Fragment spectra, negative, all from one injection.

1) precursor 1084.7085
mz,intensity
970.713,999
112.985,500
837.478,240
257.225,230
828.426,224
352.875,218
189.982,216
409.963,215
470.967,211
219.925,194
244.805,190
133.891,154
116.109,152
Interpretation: Tentative composition C56H103NNaO17-. Another ion of the same compound would help confirm this. Estimated probability 0.86. Retention 533 s. Energy setting: 35.
Peak formulas, by exact mass: 112.985 C2H2NaO4-; 116.109 C6H14NO-; 189.982 CH4NO10-; 828.426 C39H67NNaO16-

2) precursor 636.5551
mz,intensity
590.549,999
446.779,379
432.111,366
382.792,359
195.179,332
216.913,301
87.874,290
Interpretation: Tentative composition C39H74NO5-. Much of the strong signal is not assigned to this ion. Retention 525 s. Energy setting: 35.

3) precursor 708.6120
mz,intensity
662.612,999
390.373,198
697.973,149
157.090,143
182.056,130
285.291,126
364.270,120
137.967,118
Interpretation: Tentatively the lipid Cer 42:2;O3 (C42H81NO4, [M+HCOO]-). Estimated probability 0.69. Retention 531 s. Energy setting: 35.
Peak formulas, by exact mass: 364.270 C18H38NO6-; 390.373 C26H48NO-; 662.612 C42H80NO4- (loss of CH2O2)

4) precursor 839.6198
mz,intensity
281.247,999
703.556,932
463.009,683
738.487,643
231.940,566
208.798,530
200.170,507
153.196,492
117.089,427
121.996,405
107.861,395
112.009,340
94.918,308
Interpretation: Tentative composition C45H89N2NaO8P-. Another ion of the same compound would help confirm this. Retention 530 s. Energy setting: 35.

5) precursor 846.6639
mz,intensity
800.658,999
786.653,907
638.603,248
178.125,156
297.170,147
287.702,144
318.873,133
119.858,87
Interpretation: Ion formula C47H92NO11-; adduct and structure open. This scan alone may not settle the call. Estimated probability 0.96. Retention 531 s. Energy setting: 35.
Peak formulas, by exact mass: 297.170 C16H25O5-; 638.603 C40H80NO4-; 800.658 C46H90NO9- (loss of CH2O2)

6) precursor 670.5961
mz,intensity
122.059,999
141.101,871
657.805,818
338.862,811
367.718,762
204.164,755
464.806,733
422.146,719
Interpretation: Tentative composition C40H80NO6-. This scan alone may not settle the call. Much of the strong signal is not assigned to this ion. Retention 526 s. Energy setting: 35.

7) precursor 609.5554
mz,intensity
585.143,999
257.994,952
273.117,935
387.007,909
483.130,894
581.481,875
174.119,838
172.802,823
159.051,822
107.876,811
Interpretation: Tentative composition C37H73N2O4-. This scan alone may not settle the call. Much of the strong signal is not assigned to this ion. Retention 534 s. Energy setting: 35.

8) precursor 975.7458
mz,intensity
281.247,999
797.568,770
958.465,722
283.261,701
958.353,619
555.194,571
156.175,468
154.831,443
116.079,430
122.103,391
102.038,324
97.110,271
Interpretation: Tentative composition C65H99O6-. This scan alone may not settle the call. Much of the strong signal is not assigned to this ion. Retention 525 s. Energy setting: 35.

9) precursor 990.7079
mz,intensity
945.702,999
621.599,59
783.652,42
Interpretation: Tentative composition C53H100NO15-. Estimated probability 0.59. Retention 533 s. Energy setting: 35.
Peak formulas, by exact mass: 783.652 C50H87O6-

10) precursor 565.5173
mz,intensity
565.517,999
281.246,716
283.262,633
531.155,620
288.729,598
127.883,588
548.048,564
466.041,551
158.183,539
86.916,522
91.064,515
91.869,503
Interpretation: Ion formula C36H69O4-; adduct and structure open. This scan alone may not settle the call. Much of the strong signal is not assigned to this ion. Retention 530 s. Energy setting: 35.

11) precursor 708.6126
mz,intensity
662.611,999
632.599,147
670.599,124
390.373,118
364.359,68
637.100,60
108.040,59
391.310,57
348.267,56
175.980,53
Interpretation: Tentatively the lipid Cer 42:2;O3 (C42H81NO4, [M+HCOO]-). Estimated probability 0.69. Retention 525 s. Energy setting: 35.
Peak formulas, by exact mass: 348.267 C25H34N-; 364.359 C24H46NO-; 390.373 C26H48NO-; 632.599 C41H78NO3- (loss of C2H4O3); 662.611 C42H80NO4- (loss of CH2O2); 670.599 C40H80NO6- (loss of C3H2)

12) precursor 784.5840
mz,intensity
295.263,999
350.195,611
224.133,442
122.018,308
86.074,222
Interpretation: Tentative composition C44H83NO8P-. Retention 526 s. Energy setting: 35.
Peak formulas, by exact mass: 295.263 C19H35O2-; 350.195 C19H28NO5-

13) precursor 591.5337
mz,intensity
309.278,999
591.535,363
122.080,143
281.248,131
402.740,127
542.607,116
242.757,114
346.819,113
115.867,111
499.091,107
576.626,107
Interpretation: Tentative composition C38H71O4-. Estimated probability 0.73. Retention 526 s. Energy setting: 35.
Structure candidates for C38H72O4 [M-H]-, most likely first: 3-[(Z)-icos-11-enoyl]oxyoctadecanoic acid, CCCCCCCCC=CCCCCCCCCCC(=O)OC(CCCCCCCCCCCCCCC)CC(=O)O 0.15; 9-[(Z)-icos-11-enoyl]oxyoctadecanoic acid, CCCCCCCCC=CCCCCCCCCCC(=O)OC(CCCCCCCCC)CCCCCCCC(=O)O 0.08; 7-[(Z)-icos-11-enoyl]oxyoctadecanoic acid, CCCCCCCCC=CCCCCCCCCCC(=O)OC(CCCCCCCCCCC)CCCCCC(=O)O 0.08; 11-[(Z)-icos-11-enoyl]oxyoctadecanoic acid, CCCCCCCCC=CCCCCCCCCCC(=O)OC(CCCCCCC)CCCCCCCCCC(=O)O 0.06; 8-[(Z)-icos-11-enoyl]oxyoctadecanoic acid, CCCCCCCCC=CCCCCCCCCCC(=O)OC(CCCCCCCCCC)CCCCCCC(=O)O 0.06; none of these 0.57
Peak formulas, by exact mass: 281.248 C18H33O2-; 309.278 C20H37O2-; 591.535 C38H71O4- precursor

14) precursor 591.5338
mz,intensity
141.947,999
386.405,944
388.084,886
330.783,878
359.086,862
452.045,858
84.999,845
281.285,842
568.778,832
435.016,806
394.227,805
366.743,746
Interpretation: Tentative composition C38H71O4-. This scan alone may not settle the call. Much of the strong signal is not assigned to this ion. Retention 530 s. Energy setting: 35.

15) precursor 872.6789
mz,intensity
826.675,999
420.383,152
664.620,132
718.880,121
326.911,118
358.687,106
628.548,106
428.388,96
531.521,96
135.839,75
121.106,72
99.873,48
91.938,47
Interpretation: Tentative composition C49H94NO11-. This scan alone may not settle the call. Estimated probability 0.77. Retention 528 s. Energy setting: 35.
Peak formulas, by exact mass: 420.383 C27H50NO2-; 428.388 C29H50NO-; 628.548 C37H74NO6-; 664.620 C42H82NO4-; 826.675 C48H92NO9- (loss of CH2O2)

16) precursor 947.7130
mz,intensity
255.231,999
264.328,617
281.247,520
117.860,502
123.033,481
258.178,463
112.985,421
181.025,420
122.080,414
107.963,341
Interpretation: Tentative composition C56H100O9P-. Retention 532 s. Energy setting: 35.

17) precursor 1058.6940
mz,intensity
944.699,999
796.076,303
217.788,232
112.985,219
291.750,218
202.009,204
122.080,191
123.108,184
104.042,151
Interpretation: Tentative composition C54H101NNaO17-. Another ion of the same compound would help confirm this. Estimated probability 0.60. Retention 535 s. Energy setting: 35.
Peak formulas, by exact mass: 112.985 C2H2NaO4-; 122.080 C4H12NO3-

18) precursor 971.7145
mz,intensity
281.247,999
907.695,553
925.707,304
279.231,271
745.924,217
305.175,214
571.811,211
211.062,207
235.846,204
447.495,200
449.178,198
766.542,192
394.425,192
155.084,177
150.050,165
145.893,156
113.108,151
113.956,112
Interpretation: Tentative composition C58H99O11-. This scan alone may not settle the call. Estimated probability 0.80. Retention 533 s. Energy setting: 35.
Peak formulas, by exact mass: 211.062 C10H11O5-; 279.231 C18H31O2-; 281.247 C18H33O2-; 305.175 C18H25O4-; 447.495 C32H63-; 907.695 C57H95O8- (loss of CH2O2 + H2O); 925.707 C57H97O9- (loss of CH2O2)

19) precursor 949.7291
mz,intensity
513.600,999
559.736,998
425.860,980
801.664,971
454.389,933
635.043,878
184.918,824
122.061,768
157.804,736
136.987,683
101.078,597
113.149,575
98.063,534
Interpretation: Tentative composition C63H97O6-. This scan alone may not settle the call. Much of the strong signal is not assigned to this ion. Retention 534 s. Energy setting: 35.

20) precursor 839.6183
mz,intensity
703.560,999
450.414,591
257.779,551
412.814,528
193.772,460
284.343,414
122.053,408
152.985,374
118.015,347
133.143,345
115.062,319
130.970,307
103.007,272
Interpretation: Tentative composition C45H89N2NaO8P-. Another ion of the same compound would help confirm this. Much of the strong signal is not assigned to this ion. Retention 534 s. Energy setting: 35.

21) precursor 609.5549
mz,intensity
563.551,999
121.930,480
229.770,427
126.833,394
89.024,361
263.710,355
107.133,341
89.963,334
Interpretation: Tentative composition C37H73N2O4-. Much of the strong signal is not assigned to this ion. Retention 527 s. Energy setting: 35.

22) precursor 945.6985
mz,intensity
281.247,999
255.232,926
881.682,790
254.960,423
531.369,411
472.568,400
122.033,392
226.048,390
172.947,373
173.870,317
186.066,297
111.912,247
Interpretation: Tentative composition C56H97O11-. This scan alone may not settle the call. Estimated probability 0.87. Retention 531 s. Energy setting: 35.
Peak formulas, by exact mass: 255.232 C16H31O2-; 281.247 C18H33O2-; 531.369 C32H51O6-; 881.682 C55H93O8- (loss of CH2O2 + H2O)

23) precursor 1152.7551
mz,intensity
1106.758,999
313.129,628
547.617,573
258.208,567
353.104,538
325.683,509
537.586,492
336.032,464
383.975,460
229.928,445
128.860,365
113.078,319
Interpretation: Ion formula C59H110NO20-; adduct and structure open. This scan alone may not settle the call. Estimated probability 0.96. Retention 525 s. Energy setting: 35.
Peak formulas, by exact mass: 258.208 C14H28NO3-; 313.129 C15H21O7-; 1106.758 C58H108NO18- (loss of CH2O2)

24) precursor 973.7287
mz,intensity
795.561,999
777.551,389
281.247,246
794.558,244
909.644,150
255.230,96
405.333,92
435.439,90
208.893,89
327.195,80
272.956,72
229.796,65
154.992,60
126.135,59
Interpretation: Tentative composition C58H101O11-. Retention 532 s. Energy setting: 35.
Peak formulas, by exact mass: 255.230 C16H31O2-; 281.247 C18H33O2-; 327.195 C21H27O3-; 405.333 C26H45O3-; 777.551 C45H77O10-; 795.561 C45H79O11-

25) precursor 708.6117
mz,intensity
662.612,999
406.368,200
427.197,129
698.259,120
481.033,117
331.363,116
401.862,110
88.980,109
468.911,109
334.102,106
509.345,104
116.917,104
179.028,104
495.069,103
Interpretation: Tentative composition C43H82NO6-. This scan alone may not settle the call. Retention 535 s. Energy setting: 35.

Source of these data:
MS platform: Obitrap ID-X Tribrid
This injection: method: HILIC, negative ESI, metabolomics; run type: pooled QC; material: Bone
Study: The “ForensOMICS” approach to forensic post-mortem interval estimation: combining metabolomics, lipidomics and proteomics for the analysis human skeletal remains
